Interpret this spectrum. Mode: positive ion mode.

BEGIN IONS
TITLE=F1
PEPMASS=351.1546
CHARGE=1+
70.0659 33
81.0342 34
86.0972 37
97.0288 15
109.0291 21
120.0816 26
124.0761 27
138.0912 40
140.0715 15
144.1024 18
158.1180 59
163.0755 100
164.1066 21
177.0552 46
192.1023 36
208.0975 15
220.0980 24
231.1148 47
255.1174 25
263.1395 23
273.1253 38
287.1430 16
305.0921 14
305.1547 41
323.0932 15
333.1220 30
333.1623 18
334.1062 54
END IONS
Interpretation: Best ion formula, uncertain: C17H23N2O6+. RT 9.2 min.
Peak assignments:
- m/z 333.1220 C17H19NO6+•
- m/z 273.1253 C15H17N2O3+ (C2H6O3 lost)
- m/z 263.1395 C14H19N2O3+ (C3H4O3 lost)
- m/z 231.1148 C13H15N2O2+ (C4H8O4 lost)
- m/z 220.0980 C12H14NO3+ (C5H9NO3 lost)
- m/z 208.0975 C11H14NO3+ (C6H9NO3 lost)
- m/z 192.1023 C11H14NO2+ (C6H9NO4 lost)
- m/z 177.0552 C10H9O3+ (C7H14N2O3 lost)
- m/z 163.0755 C10H11O2+ (C7H12N2O4 lost)
- m/z 158.1180 C8H16NO2+ (C9H7NO4 lost)
- m/z 144.1024 C7H14NO2+
- m/z 140.0715 C7H10NO2+
- m/z 138.0912 C8H12NO+
- m/z 124.0761 C7H10NO+
- m/z 120.0816 C8H10N+
- m/z 109.0291 C6H5O2+
- m/z 97.0288 C5H5O2+
- m/z 86.0972 C5H12N+
- m/z 81.0342 C5H5O+
- m/z 70.0659 C4H8N+

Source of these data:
Source given for the study: cereal vinegar sediment (food)
Acquired on: Q Exactive HF-X
Method: positive mode, HSS T3, Q Exactive HF-X
Extract: 80% methanol
Material: cereal vinegar sediment
Study: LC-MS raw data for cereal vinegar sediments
